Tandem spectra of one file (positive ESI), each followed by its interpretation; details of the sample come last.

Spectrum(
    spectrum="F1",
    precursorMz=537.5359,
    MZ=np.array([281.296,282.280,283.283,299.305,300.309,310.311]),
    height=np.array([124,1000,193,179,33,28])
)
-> Tentatively N-[2-(hexadecanoylamino)ethyl]hexadecanamide, CCCCCCCCCCCCCCCC(=O)NCCNC(=O)CCCCCCCCCCCCCCC or a related isomer (C34H68N2O2, [M+H]+). Likely class: Fatty Acyls. A better scan would help confirm this. Confidence 0.64. Retention 11.8 min.
Assigned peaks: m/z 281.296 C18H37N2+ | m/z 282.280 C18H36NO+
Possible structures for C34H68N2O2 [M+H]+ (probability): N-[2-(hexadecanoylamino)ethyl]hexadecanamide, CCCCCCCCCCCCCCCC(=O)NCCNC(=O)CCCCCCCCCCCCCCC (0.64) | something else (0.36)

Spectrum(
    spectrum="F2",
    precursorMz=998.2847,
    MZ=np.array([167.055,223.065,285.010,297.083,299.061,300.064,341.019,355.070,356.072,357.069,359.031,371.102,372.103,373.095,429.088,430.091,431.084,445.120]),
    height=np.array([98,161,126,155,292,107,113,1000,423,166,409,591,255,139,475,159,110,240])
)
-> Reads as siloxane background ion. Confidence 0.95. Retention 11.8 min.

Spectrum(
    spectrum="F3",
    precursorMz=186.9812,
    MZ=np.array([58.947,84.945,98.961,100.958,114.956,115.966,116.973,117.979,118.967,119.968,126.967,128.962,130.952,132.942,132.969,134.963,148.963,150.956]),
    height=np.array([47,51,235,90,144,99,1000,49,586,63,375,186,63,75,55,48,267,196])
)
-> Reads as inorganic or metal-containing ion. Confidence 0.80. Retention 11.8 min.

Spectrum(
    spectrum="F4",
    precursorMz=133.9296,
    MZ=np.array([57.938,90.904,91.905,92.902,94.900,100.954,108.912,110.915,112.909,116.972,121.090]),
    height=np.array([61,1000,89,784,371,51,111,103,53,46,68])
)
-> Reads as inorganic or metal-containing ion. Confidence 0.80. Retention 13.2 min.

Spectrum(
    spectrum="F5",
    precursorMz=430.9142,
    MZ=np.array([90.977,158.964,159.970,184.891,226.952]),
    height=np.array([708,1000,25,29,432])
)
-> Probably not a sample metabolite as such: salt cluster ion, C6H6O12Na7+. Confidence 0.84. Retention 13.1 min.

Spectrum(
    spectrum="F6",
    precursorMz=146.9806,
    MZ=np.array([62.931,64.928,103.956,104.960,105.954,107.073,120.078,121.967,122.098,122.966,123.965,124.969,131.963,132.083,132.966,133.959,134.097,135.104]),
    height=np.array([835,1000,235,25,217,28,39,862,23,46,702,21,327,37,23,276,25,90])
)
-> Reads as inorganic or metal-containing ion. Confidence 0.80. Retention 13.1 min.

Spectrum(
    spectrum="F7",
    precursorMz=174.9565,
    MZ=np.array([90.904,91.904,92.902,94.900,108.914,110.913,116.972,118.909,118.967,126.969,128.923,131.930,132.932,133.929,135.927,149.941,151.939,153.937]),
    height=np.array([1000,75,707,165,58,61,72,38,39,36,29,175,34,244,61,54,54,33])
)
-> Reads as inorganic or metal-containing ion. Confidence 0.80. Retention 13.2 min.

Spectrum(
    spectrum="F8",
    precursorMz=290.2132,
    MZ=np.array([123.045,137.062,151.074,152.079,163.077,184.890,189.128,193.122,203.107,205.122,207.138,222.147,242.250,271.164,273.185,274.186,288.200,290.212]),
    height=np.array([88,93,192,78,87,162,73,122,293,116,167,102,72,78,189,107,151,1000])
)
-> Best ion formula, uncertain: C18H28NO2+. A better scan would help confirm this. Retention 13.1 min.

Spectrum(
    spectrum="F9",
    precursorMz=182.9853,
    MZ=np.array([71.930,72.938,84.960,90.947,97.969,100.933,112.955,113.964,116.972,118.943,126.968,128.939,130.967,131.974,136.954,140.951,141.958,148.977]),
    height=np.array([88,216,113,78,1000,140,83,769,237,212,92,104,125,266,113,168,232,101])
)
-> Reads as inorganic or metal-containing ion. Confidence 0.80. Retention 13.3 min.

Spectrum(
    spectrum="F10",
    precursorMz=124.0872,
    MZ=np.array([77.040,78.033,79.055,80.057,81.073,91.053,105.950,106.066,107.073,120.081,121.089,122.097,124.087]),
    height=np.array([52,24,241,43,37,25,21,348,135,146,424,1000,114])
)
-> The ion is C6H10N3+. May be an in-source fragment. Some main peaks are unassigned, so the spectrum may be mixed. Retention 13.1 min.

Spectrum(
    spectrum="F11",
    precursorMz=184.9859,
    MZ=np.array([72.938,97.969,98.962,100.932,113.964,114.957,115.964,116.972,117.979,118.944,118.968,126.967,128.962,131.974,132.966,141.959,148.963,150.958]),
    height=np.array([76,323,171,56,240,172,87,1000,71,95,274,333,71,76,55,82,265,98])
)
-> Reads as inorganic or metal-containing ion. Confidence 0.80. Retention 13.2 min.

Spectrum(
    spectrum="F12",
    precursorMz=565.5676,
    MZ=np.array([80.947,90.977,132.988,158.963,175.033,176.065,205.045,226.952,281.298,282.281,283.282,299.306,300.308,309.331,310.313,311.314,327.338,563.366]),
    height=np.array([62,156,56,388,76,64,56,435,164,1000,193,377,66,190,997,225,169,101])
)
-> Best ion formula, uncertain: C36H73N2O2+. The call may need more than this one scan. Retention 12.9 min.

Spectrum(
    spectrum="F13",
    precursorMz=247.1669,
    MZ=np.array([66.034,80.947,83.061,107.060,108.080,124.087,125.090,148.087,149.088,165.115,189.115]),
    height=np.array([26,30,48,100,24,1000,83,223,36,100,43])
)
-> Best ion formula, uncertain: C12H19N6+. Confidence 0.74. Retention 12.3 min.
Assigned peaks: m/z 83.061 C4H7N2+ | m/z 107.060 C6H7N2+ | m/z 124.087 C6H10N3+ | m/z 148.087 C8H10N3+ loss of C4H9N3

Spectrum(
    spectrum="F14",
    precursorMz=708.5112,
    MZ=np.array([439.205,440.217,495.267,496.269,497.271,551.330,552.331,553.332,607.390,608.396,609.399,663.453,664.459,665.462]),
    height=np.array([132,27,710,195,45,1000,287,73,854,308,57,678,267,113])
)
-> Tentative formulas, best first: C46H66N3O3+, score 0.14. Losses from the precursor: C2H7N to 663.453. Retention 11.6 min.

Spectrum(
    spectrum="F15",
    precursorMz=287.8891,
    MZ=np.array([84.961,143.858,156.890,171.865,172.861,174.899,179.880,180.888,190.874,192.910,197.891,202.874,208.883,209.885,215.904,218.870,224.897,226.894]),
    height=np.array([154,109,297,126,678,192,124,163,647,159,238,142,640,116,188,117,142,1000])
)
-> Reads as inorganic or metal-containing ion. Confidence 0.80. Retention 13.3 min.

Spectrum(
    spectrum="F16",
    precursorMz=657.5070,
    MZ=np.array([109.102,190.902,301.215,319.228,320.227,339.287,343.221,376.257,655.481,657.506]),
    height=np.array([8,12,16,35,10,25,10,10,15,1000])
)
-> Best ion formula, uncertain: C39H70NaO6+. Retention 10.6 min.
Assigned peaks: m/z 109.102 C8H13+ | m/z 301.215 C18H30NaO2+ | m/z 319.228 C20H31O3+ | m/z 339.287 C19H40NaO3+ | m/z 657.506 precursor

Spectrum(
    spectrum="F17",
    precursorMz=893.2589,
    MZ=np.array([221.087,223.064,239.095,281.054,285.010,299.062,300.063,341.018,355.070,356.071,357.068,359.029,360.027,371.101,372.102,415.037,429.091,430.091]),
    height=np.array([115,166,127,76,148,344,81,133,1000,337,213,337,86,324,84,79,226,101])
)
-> Reads as siloxane background ion. Confidence 0.95. Retention 10.8 min.

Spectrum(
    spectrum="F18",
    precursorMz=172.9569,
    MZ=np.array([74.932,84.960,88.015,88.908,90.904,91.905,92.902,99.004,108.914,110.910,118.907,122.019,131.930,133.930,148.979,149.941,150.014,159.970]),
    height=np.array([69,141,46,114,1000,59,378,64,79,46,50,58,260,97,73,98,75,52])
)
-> Reads as inorganic or metal-containing ion. Confidence 0.80. Retention 13.3 min.

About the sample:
Sample origin: Homo sapiens
Instrument: maXis
This injection: clinical group: healthy; extract: ethanol-water (9:1); method: C18 reverse phase, positive ESI, Bruker maXis Impact HD; rerun: yes; material: blood plasma
Data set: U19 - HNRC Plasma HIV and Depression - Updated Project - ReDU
